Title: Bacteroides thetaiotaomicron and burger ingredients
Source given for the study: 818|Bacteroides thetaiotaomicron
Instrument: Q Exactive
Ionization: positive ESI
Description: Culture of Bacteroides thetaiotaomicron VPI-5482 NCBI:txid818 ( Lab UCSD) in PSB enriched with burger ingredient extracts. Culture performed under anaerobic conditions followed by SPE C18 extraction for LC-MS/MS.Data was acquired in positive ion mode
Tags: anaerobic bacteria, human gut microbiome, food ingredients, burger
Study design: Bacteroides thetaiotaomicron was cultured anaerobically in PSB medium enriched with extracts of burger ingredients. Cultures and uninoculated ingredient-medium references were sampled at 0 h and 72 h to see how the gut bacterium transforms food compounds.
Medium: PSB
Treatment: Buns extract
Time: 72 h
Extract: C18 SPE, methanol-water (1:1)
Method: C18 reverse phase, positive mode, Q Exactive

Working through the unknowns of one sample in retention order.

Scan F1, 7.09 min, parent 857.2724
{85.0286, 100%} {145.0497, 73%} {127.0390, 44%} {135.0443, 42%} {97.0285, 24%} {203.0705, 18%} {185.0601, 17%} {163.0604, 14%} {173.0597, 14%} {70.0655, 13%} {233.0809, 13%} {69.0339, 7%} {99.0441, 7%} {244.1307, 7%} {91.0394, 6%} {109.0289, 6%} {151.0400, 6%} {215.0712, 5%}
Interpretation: Fragments with one fitting formula: 163.0604 C6H11O5+, 145.0497 C6H9O4+, 127.0390 C6H7O3+, 109.0289 C6H5O2+, 99.0441 C5H7O2+, 97.0285 C5H5O2+, 91.0394 C3H7O3+, 85.0286 C4H5O2+, 70.0655 C4H8N+, 69.0339 C4H5O+. No formula scored well. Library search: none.

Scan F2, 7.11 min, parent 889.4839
{70.0656, 100%}[C4H8N+] {229.1550, 77%}[C11H21N2O3+] {217.1340, 31%}[C13H17N2O+] {383.2291, 31%} {155.0818, 21%}[C7H11N2O2+] {286.1765, 18%}[C13H24N3O4+] {136.0759, 17%}[C8H10NO+] {235.1445, 16%}[C13H19N2O2+] {127.0868, 14%}[C6H11N2O+] {263.1397, 12%}[C14H19N2O3+] {245.1298, 12%} {120.0809, 7%}[C8H10N+] {183.1499, 5%}[C10H19N2O+] {72.0812, 4%}[C4H10N+]
Interpretation: Tentatively CCC(C)C(NC(=O)C1CCCN1C(=O)CNC(=O)C1CCCN1C(=O)C(Cc1ccccc1)NC(=O)C1CCCN1C(=O)C(Cc1ccc(O)cc1)NC(=O)C(N)C(C)C)C(=O)O or a related isomer (C46H64N8O10, [M+H]+). Likely class: Carboxylic acids and derivatives.
Structure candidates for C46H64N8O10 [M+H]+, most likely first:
CCC(C)C(NC(=O)C1CCCN1C(=O)CNC(=O)C1CCCN1C(=O)C(Cc1ccccc1)NC(=O)C1CCCN1C(=O)C(Cc1ccc(O)cc1)NC(=O)C(N)C(C)C)C(=O)O, p=0.23
CCC(C)C(NC(=O)C1CCCN1C(=O)CNC(=O)C1CCCN1C(=O)C(Cc1ccccc1)NC(=O)C1CCCN1C(=O)C(NC(=O)C(N)Cc1ccc(O)cc1)C(C)C)C(=O)O (in silico), p=0.03
something else, p=0.74

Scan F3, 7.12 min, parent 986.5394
{70.0656, 100%}[C4H8N+] {183.1496, 58%}[C10H19N2O+] {155.0816, 42%}[C7H11N2O2+] {217.1339, 34%}[C13H17N2O+] {337.2245, 28%}[C17H29N4O3+] {136.0757, 18%}[C8H10NO+] {235.1449, 15%}[C13H19N2O2+] {252.1349, 14%}[C12H18N3O3+] {263.1398, 14%}[C14H19N2O3+] {365.2196, 13%} {245.1289, 11%}[C14H17N2O2+] {211.1444, 10%}[C11H19N2O2+] {120.0809, 9%}[C8H10N+] {240.1715, 9%}[C12H22N3O2+] {72.0813, 8%}[C4H10N+] {127.0868, 8%}[C6H11N2O+] {91.8912, 7%} {116.0706, 6%}[C5H10NO2+]
Interpretation: Tentatively CCC(C)C(NC(=O)C1CCCN1C(=O)CNC(=O)C1CCCN1C(=O)C(Cc1ccccc1)NC(=O)C1CCCN1C(=O)C(Cc1ccc(O)cc1)NC(=O)C(N)C(C)C)C(=O)N1CCCC1C(=O)O or a related isomer (C51H71N9O11, [M+H]+).
Structure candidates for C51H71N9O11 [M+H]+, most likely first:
CCC(C)C(NC(=O)C1CCCN1C(=O)CNC(=O)C1CCCN1C(=O)C(Cc1ccccc1)NC(=O)C1CCCN1C(=O)C(Cc1ccc(O)cc1)NC(=O)C(N)C(C)C)C(=O)N1CCCC1C(=O)O, p=0.35
something else, p=0.65

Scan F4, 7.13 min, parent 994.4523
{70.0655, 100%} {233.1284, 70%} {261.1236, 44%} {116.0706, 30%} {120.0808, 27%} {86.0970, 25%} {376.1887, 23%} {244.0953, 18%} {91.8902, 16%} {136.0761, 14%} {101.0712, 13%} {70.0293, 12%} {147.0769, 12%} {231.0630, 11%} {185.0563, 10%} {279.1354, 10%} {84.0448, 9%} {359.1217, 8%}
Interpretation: Fragments with one fitting formula: 147.0769 C5H11N2O3+, 136.0761 C8H10NO+, 120.0808 C8H10N+, 116.0706 C5H10NO2+, 101.0712 C4H9N2O+, 86.0970 C5H12N+, 84.0448 C4H6NO+, 70.0655 C4H8N+, 70.0293 C3H4NO+. No formula scored well. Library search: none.

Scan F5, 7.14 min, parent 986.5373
{70.0655, 100%}[C4H8N+] {183.1496, 51%}[C10H19N2O+] {155.0817, 35%}[C7H11N2O2+] {337.2250, 32%} {217.1341, 28%}[C13H17N2O+] {136.0757, 24%}[C8H10NO+] {365.2209, 15%}[C19H25N8+] {252.1351, 14%}[C12H18N3O3+] {235.1449, 10%}[C13H19N2O2+] {263.1406, 9%} {211.1449, 8%}[C11H19N2O2+] {120.0813, 7%}[C8H10N+] {127.0873, 7%}[C6H11N2O+] {245.1307, 6%} {480.2851, 6%} {72.0816, 5%}[C4H10N+] {86.0968, 5%}[C5H12N+] {667.5142, 5%}
Interpretation: Tentatively CCC(C)C(NC(=O)C1CCCN1C(=O)CNC(=O)C1CCCN1C(=O)C(Cc1ccccc1)NC(=O)C1CCCN1C(=O)C(Cc1ccc(O)cc1)NC(=O)C(N)C(C)C)C(=O)N1CCCC1C(=O)O or a related isomer (C51H71N9O11, [M+H]+).
Structure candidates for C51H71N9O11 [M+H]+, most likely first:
CCC(C)C(NC(=O)C1CCCN1C(=O)CNC(=O)C1CCCN1C(=O)C(Cc1ccccc1)NC(=O)C1CCCN1C(=O)C(Cc1ccc(O)cc1)NC(=O)C(N)C(C)C)C(=O)N1CCCC1C(=O)O, p=0.35
something else, p=0.65

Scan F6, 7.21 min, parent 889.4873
{70.0655, 100%}[C4H8N+] {229.1547, 69%}[C11H21N2O3+] {217.1344, 38%}[C13H17N2O+] {383.2293, 27%} {136.0757, 18%}[C8H10NO+] {155.0817, 17%}[C7H11N2O2+] {86.0966, 12%}[C5H12N+] {245.1283, 12%}[C14H17N2O2+] {263.1391, 11%}[C14H19N2O3+] {127.0866, 11%}[C6H11N2O+] {235.1439, 10%}[C13H19N2O2+] {91.8903, 10%} {72.0812, 10%}[C4H10N+] {286.1769, 10%} {206.2473, 7%} {169.1337, 6%}[C9H17N2O+] {212.2025, 6%} {120.0806, 6%}[C8H10N+]
Interpretation: Tentatively CCC(C)C(NC(=O)C1CCCN1C(=O)CNC(=O)C1CCCN1C(=O)C(Cc1ccccc1)NC(=O)C1CCCN1C(=O)C(Cc1ccc(O)cc1)NC(=O)C(N)C(C)C)C(=O)O or a related isomer (C46H64N8O10, [M+H]+). Likely class: Carboxylic acids and derivatives.
Structure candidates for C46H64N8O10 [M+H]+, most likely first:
CCC(C)C(NC(=O)C1CCCN1C(=O)CNC(=O)C1CCCN1C(=O)C(Cc1ccccc1)NC(=O)C1CCCN1C(=O)C(Cc1ccc(O)cc1)NC(=O)C(N)C(C)C)C(=O)O, p=0.23
CCC(C)C(NC(=O)C1CCCN1C(=O)CNC(=O)C1CCCN1C(=O)C(Cc1ccccc1)NC(=O)C1CCCN1C(=O)C(NC(=O)C(N)Cc1ccc(O)cc1)C(C)C)C(=O)O (in silico), p=0.03
something else, p=0.74

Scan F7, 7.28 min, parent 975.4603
{233.1288, 100%}[C13H17N2O2+] {70.0655, 99%}[C4H8N+] {340.1260, 97%} {261.1237, 79%}[C14H17N2O3+] {212.0668, 61%}[C8H10N3O4+] {376.1877, 46%} {323.0999, 44%} {229.0938, 36%} {116.0708, 35%}[C5H10NO2+] {120.0807, 35%}[C8H10N+] {487.1941, 23%} {195.0401, 21%}[C8H7N2O4+] {136.0759, 18%}[C8H10NO+] {101.0710, 15%}[C4H9N2O+] {279.1342, 13%}[C14H19N2O4+] {312.1311, 13%} {84.0447, 9%}[C4H6NO+] {86.0964, 9%}[C5H12N+]
Interpretation: Ion C47H63N10O13+, likely [M+H]+ of C47H62N10O13; structure open. Likely class: Polypeptides.

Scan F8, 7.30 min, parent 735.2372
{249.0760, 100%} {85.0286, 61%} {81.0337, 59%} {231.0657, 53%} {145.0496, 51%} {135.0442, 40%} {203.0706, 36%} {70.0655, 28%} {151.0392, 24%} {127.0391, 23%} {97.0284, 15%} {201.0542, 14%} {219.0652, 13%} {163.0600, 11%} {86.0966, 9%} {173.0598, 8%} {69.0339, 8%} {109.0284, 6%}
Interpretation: Fragments with one fitting formula: 127.0391 C6H7O3+, 109.0284 C6H5O2+, 97.0284 C5H5O2+, 86.0966 C5H12N+, 85.0286 C4H5O2+, 81.0337 C5H5O+, 70.0655 C4H8N+, 69.0339 C4H5O+. No formula scored well. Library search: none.

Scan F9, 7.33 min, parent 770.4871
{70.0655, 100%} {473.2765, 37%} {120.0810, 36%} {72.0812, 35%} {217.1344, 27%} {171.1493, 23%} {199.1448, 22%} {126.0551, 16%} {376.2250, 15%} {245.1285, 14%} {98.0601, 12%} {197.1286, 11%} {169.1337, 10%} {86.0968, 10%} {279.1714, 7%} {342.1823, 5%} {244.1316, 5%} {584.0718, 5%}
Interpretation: Fragments with one fitting formula: 171.1493 C9H19N2O+, 169.1337 C9H17N2O+, 126.0551 C6H8NO2+, 120.0810 C8H10N+, 98.0601 C5H8NO+, 86.0968 C5H12N+, 72.0812 C4H10N+, 70.0655 C4H8N+. No formula scored well. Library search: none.

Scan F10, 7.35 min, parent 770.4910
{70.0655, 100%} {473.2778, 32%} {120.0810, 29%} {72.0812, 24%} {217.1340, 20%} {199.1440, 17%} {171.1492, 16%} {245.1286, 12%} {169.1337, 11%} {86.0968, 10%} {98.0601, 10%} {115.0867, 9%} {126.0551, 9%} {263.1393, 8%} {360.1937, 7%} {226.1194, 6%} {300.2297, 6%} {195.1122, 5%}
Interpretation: Fragments with one fitting formula: 171.1492 C9H19N2O+, 169.1337 C9H17N2O+, 126.0551 C6H8NO2+, 120.0810 C8H10N+, 115.0867 C5H11N2O+, 98.0601 C5H8NO+, 86.0968 C5H12N+, 72.0812 C4H10N+, 70.0655 C4H8N+. No formula scored well. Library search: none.

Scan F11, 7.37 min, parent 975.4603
{233.1290, 100%}[C13H17N2O2+] {340.1252, 87%} {70.0656, 85%}[C4H8N+] {261.1238, 82%}[C14H17N2O3+] {212.0669, 62%}[C8H10N3O4+] {229.0932, 42%}[C8H13N4O4+] {376.1871, 39%} {323.0990, 34%} {195.0394, 26%}[C8H7N2O4+] {116.0707, 23%}[C5H10NO2+] {136.0755, 20%}[C8H10NO+] {487.1943, 18%} {120.0813, 15%}[C8H10N+] {279.1361, 15%}[C15H15N6+] {101.0716, 11%}[C4H9N2O+] {129.0660, 9%}[C5H9N2O2+] {84.0446, 8%}[C4H6NO+] {91.8901, 7%}
Interpretation: Ion C47H63N10O13+, likely [M+H]+ of C47H62N10O13; structure open. Likely class: Polypeptides.

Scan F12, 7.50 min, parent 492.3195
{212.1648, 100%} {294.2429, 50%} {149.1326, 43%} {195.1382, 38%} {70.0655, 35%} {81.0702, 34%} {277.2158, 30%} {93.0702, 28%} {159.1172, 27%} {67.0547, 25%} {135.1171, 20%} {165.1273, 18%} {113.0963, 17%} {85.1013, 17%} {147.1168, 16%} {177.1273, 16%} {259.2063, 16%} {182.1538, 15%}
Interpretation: Fragments with one fitting formula: 165.1273 C11H17O+, 159.1172 C12H15+, 149.1326 C11H17+, 147.1168 C11H15+, 135.1171 C10H15+, 113.0963 C7H13O+, 93.0702 C7H9+, 85.1013 C6H13+, 81.0702 C6H9+, 70.0655 C4H8N+, 67.0547 C5H7+. No formula scored well. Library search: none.

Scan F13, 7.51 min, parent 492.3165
{212.1649, 100%}[C12H22NO2+] {149.1326, 46%}[C11H17+] {195.1383, 40%}[C12H19O2+] {70.0654, 33%} {277.2163, 29%} {177.1279, 28%}[C12H17O+] {294.2438, 27%}[C18H32NO2+ (C6H14O7 lost)] {81.0701, 26%}[C6H9+] {67.0550, 22%}[C5H7+] {159.1176, 22%}[C12H15+] {93.0705, 21%}[C7H9+] {135.1174, 20%}[C10H15+] {95.0859, 18%}[C7H11+] {165.1280, 15%}[C11H17O+] {133.1018, 14%}[C10H13+] {113.0962, 13%}[C7H13O+] {86.0969, 13%} {107.0862, 13%}[C8H11+]
Interpretation: Ion formula probably C24H46NO9+. The call may need more than this one scan.

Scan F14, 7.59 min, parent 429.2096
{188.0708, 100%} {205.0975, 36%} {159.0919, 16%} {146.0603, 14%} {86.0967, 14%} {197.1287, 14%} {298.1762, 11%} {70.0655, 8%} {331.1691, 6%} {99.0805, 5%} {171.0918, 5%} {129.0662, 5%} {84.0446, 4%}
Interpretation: Fragments with one fitting formula: 159.0919 C10H11N2+, 86.0967 C5H12N+, 70.0655 C4H8N+. No formula scored well. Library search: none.

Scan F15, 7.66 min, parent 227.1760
{86.0966, 100%}[C5H12N+ (C7H11NO2 lost)] {227.1756, 73%}[precursor] {182.1541, 33%}[C11H20NO+ (CH3NO lost)] {163.0183, 27%} {210.0916, 20%} {199.1806, 18%}[C11H23N2O+ (CO lost)] {154.1591, 17%}[C10H20N+ (C2H3NO2 lost)] {181.0289, 14%} {114.0915, 13%}[C6H12NO+ (C6H11NO lost)] {182.0967, 13%} {186.0343, 9%} {209.1171, 5%} {123.0805, 4%}[C8H11O+ (C4H12N2O lost)]
Interpretation: Tentatively Cyclo(L-leucyl-leucyl), CC(C)CC1NC(=O)C(CC(C)C)NC1=O or a related isomer (C12H22N2O2, [M+H]+). Likely class: Carboxylic acids and derivatives.
Structure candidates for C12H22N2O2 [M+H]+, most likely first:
Cyclo(L-leucyl-leucyl), CC(C)CC1NC(=O)C(CC(C)C)NC1=O, p=0.53
Cyclo-(Leu-Ile), CCC(C)C1N=C(O)C(CC(C)C)N=C1O, p=0.08
cyclo(L-isoleucyl-isoleucyl), CCC(C)C1NC(=O)C(C(C)CC)NC1=O, p=0.04
something else, p=0.35

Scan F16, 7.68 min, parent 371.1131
{135.0442, 100%}[C8H7O2+] {185.0600, 35%}[C12H9O2+ (C8H10O5 lost)] {151.0392, 31%}[C8H7O3+] {173.0599, 25%}[C11H9O2+ (C9H10O5 lost)] {203.0702, 13%}[C12H11O3+ (C8H8O4 lost)] {187.0752, 9%}[C12H11O2+ (C8H8O5 lost)] {335.0906, 8%}[C20H15O5+ (2 H2O lost)] {215.0701, 5%}[C13H11O3+ (C7H8O4 lost)] {305.0815, 5%}[C19H13O4+ (CH6O3 lost)] {70.0655, 5%} {157.0652, 5%}[C11H9O+] {137.0235, 5%}[C7H5O3+] {161.0597, 5%}[C10H9O2+] {186.0679, 4%} {293.0811, 4%}[C18H13O4+ (C2H6O3 lost)] {277.0868, 4%}[C18H13O3+ (C2H6O4 lost)] {233.0815, 4%}[C13H13O4+ (C7H6O3 lost)]
Interpretation: Tentatively Oc1c(C2OCC3C(c4ccc5c(c4)OCO5)OCC23)ccc2c1OCO2 or a related isomer (C20H18O7, [M+H]+). Likely class: Furanoid lignans.
Structure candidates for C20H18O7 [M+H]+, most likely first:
sesamolin, c1cc2c(cc1OC1OCC3C(c4ccc5c(c4)OCO5)OCC13)OCO2, p=0.30
Episesaminol, Oc1cc2c(cc1C1OCC3C(c4ccc5c(c4)OCO5)OCC13)OCO2, p=0.30
Oc1cc(C2OCC3C(c4ccc5c(c4)OCO5)OCC23)cc2c1OCO2, p=0.05
Oc1c(C2OCC3C(c4ccc5c(c4)OCO5)OCC23)ccc2c1OCO2, p=0.05
c1cc2c(cc1C1OCC3C(COC3c3ccc4c(c3)OCO4)O1)OCO2, p=0.05
something else, p=0.25

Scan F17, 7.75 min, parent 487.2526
{70.0655, 100%}[C4H8N+] {229.1550, 85%}[C11H21N2O3+] {116.0708, 75%}[C5H10NO2+] {86.0966, 42%}[C5H12N+] {120.0810, 17%}[C8H10N+] {231.1130, 9%}[C13H15N2O2+] {263.1404, 7%}[C14H19N2O3+] {215.1395, 5%}[C10H19N2O3+]
Interpretation: Ion formula probably C20H35N6O8+. The call may need more than this one scan.
Structure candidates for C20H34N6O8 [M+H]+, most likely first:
CC(NC(=O)C(N)CC(=O)O)C(=O)NCC(=O)N1CCCC1C(=O)NC(CCCCN)C(=O)O (in silico), p=0.12
something else, p=0.88

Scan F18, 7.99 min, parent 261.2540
{198.1855, 100%}[C12H24NO+ (C2H9NO lost)] {120.0809, 33%} {163.1485, 17%} {86.0967, 13%}[C5H12N+ (C9H21NO2 lost)] {181.1592, 12%} {188.1434, 7%} {114.0916, 6%}[C6H12NO+ (C8H21NO lost)] {233.1652, 5%} {216.1389, 5%}
Interpretation: Ion formula probably C14H33N2O2+.

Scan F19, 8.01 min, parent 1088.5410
{233.1289, 100%}[C13H17N2O2+] {70.0656, 97%}[C4H8N+] {211.1078, 91%}[C10H15N2O3+] {261.1243, 73%}[C14H17N2O3+] {376.1876, 43%} {325.1511, 35%} {87.0554, 30%}[C3H7N2O+] {101.0709, 27%}[C4H9N2O+] {116.0707, 27%}[C5H10NO2+] {136.0759, 22%}[C8H10NO+] {453.2094, 18%} {141.1025, 13%}[C7H13N2O+] {243.1093, 13%}[C9H15N4O4+] {86.0968, 12%}[C5H12N+] {84.0445, 11%}[C4H6NO+] {342.1785, 11%} {120.0812, 10%}[C8H10N+] {279.1341, 10%}[C14H19N2O4+]
Interpretation: Ion formula probably C53H74N11O14+.

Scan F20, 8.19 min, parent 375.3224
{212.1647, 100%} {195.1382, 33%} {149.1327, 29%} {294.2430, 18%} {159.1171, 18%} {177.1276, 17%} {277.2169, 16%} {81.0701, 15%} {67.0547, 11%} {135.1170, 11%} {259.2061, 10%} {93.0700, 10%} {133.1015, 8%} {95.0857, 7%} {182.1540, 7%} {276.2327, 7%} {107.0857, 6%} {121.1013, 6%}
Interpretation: Fragments with one fitting formula: 159.1171 C12H15+, 149.1327 C11H17+, 135.1170 C10H15+, 133.1015 C10H13+, 121.1013 C9H13+, 107.0857 C8H11+, 95.0857 C7H11+, 93.0700 C7H9+, 81.0701 C6H9+, 67.0547 C5H7+. Tentative formulas, best first: C20H43N2O4+ 0.16. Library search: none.

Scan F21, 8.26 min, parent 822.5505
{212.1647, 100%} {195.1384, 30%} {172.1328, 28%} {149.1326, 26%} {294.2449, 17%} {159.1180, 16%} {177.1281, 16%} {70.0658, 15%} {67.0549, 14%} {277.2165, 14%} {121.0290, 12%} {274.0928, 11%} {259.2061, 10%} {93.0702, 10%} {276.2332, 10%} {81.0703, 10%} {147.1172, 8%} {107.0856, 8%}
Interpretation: Fragments with one fitting formula: 149.1326 C11H17+, 147.1172 C11H15+, 107.0856 C8H11+, 93.0702 C7H9+, 81.0703 C6H9+, 70.0658 C4H8N+, 67.0549 C5H7+. No formula scored well. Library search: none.

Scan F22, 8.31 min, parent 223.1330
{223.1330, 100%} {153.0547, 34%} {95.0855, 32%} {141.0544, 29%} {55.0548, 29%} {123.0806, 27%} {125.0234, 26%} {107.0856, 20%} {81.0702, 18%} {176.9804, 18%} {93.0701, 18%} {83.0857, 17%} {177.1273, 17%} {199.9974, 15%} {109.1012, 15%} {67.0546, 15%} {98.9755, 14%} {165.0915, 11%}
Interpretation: Losses from the precursor: CH2O2 to 177.1273. Fragments with one fitting formula: 165.0915 C10H13O2+, 153.0547 C8H9O3+, 125.0234 C6H5O3+, 123.0806 C8H11O+, 109.1012 C8H13+, 107.0856 C8H11+, 95.0855 C7H11+, 93.0701 C7H9+, 83.0857 C6H11+, 81.0702 C6H9+, 67.0546 C5H7+, 55.0548 C4H7+. No formula scored well. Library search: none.

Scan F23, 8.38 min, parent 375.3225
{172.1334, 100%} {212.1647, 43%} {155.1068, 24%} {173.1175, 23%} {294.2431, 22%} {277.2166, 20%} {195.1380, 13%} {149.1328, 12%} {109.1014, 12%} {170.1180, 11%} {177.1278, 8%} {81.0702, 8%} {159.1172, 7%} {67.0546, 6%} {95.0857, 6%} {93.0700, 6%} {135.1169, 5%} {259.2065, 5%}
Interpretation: Fragments with one fitting formula: 173.1175 C9H17O3+, 172.1334 C9H18NO2+, 170.1180 C9H16NO2+, 159.1172 C12H15+, 155.1068 C9H15O2+, 149.1328 C11H17+, 135.1169 C10H15+, 109.1014 C8H13+, 95.0857 C7H11+, 93.0700 C7H9+, 81.0702 C6H9+, 67.0546 C5H7+. Tentative formulas, best first: C20H43N2O4+ 0.44. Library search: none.

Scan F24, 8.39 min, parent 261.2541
{198.1855, 100%}[C12H24NO+ (C2H9NO lost)] {163.1483, 18%} {181.1589, 15%} {83.0857, 5%}[C6H11+ (C8H22N2O2 lost)] {97.1014, 5%}[C7H13+ (C7H20N2O2 lost)] {216.1962, 5%}[C12H26NO2+ (C2H7N lost)]
Interpretation: Ion formula probably C14H33N2O2+.

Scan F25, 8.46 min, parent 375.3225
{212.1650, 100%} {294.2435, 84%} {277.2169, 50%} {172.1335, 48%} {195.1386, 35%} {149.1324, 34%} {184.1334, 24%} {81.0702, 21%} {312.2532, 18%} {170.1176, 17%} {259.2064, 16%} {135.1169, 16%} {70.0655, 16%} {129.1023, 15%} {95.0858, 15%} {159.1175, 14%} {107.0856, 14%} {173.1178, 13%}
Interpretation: Fragments with one fitting formula: 173.1178 C9H17O3+, 172.1335 C9H18NO2+, 170.1176 C9H16NO2+, 159.1175 C12H15+, 149.1324 C11H17+, 135.1169 C10H15+, 129.1023 C6H13N2O+, 107.0856 C8H11+, 95.0858 C7H11+, 81.0702 C6H9+, 70.0655 C4H8N+. Tentative formulas, best first: C20H43N2O4+ 0.39. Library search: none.
